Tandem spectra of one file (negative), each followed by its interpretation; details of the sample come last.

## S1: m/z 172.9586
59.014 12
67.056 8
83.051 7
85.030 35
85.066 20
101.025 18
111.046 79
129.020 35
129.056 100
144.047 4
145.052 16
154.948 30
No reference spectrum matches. No formula scored well. The spectrum may be mixed. Eluted at 5.2 min. Energy setting: 30.

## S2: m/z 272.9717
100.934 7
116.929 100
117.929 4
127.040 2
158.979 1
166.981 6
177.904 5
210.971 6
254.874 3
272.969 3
Likely inorganic or metal-containing ion. Confidence 0.80. Eluted at 5.2 min. Energy setting: 30.

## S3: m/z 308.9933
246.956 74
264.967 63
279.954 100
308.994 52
Likely inorganic or metal-containing ion. Confidence 0.80. Eluted at 5.1 min. Energy setting: 30.

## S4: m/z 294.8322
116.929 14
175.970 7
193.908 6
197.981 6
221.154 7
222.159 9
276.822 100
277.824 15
Likely inorganic or metal-containing ion. Confidence 0.80. Eluted at 5.2 min. Energy setting: 30.

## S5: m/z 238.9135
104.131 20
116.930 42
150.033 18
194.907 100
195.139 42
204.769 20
Likely inorganic or metal-containing ion. Confidence 0.80. Eluted at 5.2 min. Energy setting: 30.

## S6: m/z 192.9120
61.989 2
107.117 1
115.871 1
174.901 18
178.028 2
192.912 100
Likely inorganic or metal-containing ion. Confidence 0.80. Eluted at 5.2 min. Energy setting: 30.

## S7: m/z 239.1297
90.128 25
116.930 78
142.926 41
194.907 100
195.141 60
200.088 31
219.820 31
Tentative composition C13H19O4-. Much of the strong signal is not assigned to this ion. The spectrum may be mixed. Eluted at 5.2 min. Energy setting: 30.

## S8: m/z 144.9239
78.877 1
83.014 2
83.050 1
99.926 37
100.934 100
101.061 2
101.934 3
Likely inorganic or metal-containing ion. Confidence 0.80. Eluted at 5.2 min. Energy setting: 30.

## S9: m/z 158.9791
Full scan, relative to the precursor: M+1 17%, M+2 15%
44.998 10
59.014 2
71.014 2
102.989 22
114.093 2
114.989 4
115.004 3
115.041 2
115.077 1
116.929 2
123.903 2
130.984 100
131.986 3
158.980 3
Reads as magnesium adduct ion (MgC3H3O6-). Confidence 0.86. Eluted at 5.1 min. Energy setting: 30.

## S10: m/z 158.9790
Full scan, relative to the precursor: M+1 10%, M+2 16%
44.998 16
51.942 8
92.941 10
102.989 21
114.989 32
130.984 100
Reads as magnesium adduct ion (MgC3H3O6-). Confidence 0.86. Eluted at 5.2 min. Energy setting: 30.

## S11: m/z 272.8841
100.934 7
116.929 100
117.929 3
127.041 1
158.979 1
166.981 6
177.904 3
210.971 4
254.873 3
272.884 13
Likely inorganic or metal-containing ion. Confidence 0.80. The spectrum may be mixed. Eluted at 5.2 min. Energy setting: 30.

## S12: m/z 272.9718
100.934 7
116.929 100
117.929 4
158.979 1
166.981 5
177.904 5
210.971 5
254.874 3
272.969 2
Likely inorganic or metal-containing ion. Confidence 0.80. The spectrum may be mixed. Eluted at 5.1 min. Energy setting: 30.

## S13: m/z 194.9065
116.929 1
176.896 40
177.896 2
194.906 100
Likely inorganic or metal-containing ion. Confidence 0.80. Eluted at 5.2 min. Energy setting: 30.

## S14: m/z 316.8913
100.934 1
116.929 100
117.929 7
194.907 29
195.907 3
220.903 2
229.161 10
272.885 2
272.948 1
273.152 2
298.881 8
Likely inorganic or metal-containing ion. Confidence 0.80. Eluted at 5.2 min. Energy setting: 30.

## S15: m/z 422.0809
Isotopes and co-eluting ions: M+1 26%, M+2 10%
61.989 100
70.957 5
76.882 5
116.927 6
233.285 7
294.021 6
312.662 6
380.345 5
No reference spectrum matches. Formula candidates: C22H17NO6P- 0.21. Eluted at 5.2 min. Energy setting: 30.

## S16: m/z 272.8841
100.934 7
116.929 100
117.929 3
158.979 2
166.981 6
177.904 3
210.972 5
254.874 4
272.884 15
Likely inorganic or metal-containing ion. Confidence 0.80. Eluted at 5.1 min. Energy setting: 30.

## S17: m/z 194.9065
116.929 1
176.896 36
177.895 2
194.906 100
Likely inorganic or metal-containing ion. Confidence 0.80. Eluted at 5.2 min. Energy setting: 30.

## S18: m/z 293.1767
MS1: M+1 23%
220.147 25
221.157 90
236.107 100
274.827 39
Composition C17H25O4-; not identified further. A better scan would help confirm this. Much of the strong signal is not assigned to this ion. Eluted at 5.2 min. Energy setting: 30.

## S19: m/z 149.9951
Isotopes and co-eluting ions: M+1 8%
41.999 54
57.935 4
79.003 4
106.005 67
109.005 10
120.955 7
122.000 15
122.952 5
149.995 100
Likely formula C5HN3O3 ([M-H]-, ion C5N3O3-). Confidence 0.81. Eluted at 5.2 min. Energy setting: 30.
Assigned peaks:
149.995: C5N3O3- precursor
122.000: C4N3O2- (loss of CO)
106.005: C4N3O- (loss of CO2)
Candidates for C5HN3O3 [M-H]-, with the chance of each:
16% [1,3]oxazolo[5,4-d]pyrimidine-2,5-dione, O=C1N=CC2=NC(=O)OC2=N1
6% pyrrolo[3,4-d]imidazole-2,4,6-trione, O=c1nc2c(=O)[nH]c(=O)c-2n1
78% not listed

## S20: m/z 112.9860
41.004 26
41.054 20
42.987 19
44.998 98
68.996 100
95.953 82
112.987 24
[M-H]- of C2HF3O2; best candidate, uncertain: Trifluoroacetic acid, O=C(O)C(F)(F)F. Much of the strong signal is not assigned to this ion. The spectrum may be mixed. Eluted at 5.1 min. Energy setting: 30.

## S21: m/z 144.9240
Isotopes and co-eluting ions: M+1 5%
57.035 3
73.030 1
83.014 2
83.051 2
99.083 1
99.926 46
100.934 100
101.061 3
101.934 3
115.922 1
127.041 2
Likely inorganic or metal-containing ion. Confidence 0.80. Eluted at 5.2 min. Energy setting: 30.

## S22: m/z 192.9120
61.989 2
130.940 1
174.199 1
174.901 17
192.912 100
Likely inorganic or metal-containing ion. Confidence 0.65. Eluted at 5.2 min. Energy setting: 30.

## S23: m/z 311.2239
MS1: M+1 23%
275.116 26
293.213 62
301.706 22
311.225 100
Likely formula C18H32O4 ([M-H]-, ion C18H31O4-). Confidence 0.88. Eluted at 5.1 min. Energy setting: 30.
Assigned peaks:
311.225: C18H31O4- precursor
293.213: C18H29O3- (loss of H2O)

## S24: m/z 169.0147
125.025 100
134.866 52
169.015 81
[M-H]- of C7H6O5; best candidate, uncertain: Gallic acid, O=C(O)c1cc(O)c(O)c(O)c1. Confidence 0.52. Eluted at 5.2 min. Energy setting: 30.
Assigned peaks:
169.015: C7H5O5- precursor
125.025: C6H5O3- (loss of CO2)
Candidates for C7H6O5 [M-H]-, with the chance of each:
52% Gallic acid, O=C(O)c1cc(O)c(O)c(O)c1
8% Phloroglucinol carboxylic acid, O=C(O)c1c(O)cc(O)cc1O
40% not listed

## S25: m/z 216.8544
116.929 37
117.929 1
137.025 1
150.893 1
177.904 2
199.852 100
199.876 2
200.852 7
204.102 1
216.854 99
Likely inorganic or metal-containing ion. Confidence 0.80. Eluted at 5.2 min. Energy setting: 30.

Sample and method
Mass spectrometer: Thermo Orbitrap Exploris 120
Material: sterilized milk culture
Group: thermophile
Method: negative ion mode
Strain: isolate DR1
Treatment: thermophilic isolate inoculated, 55 C for 48 hours
Sample: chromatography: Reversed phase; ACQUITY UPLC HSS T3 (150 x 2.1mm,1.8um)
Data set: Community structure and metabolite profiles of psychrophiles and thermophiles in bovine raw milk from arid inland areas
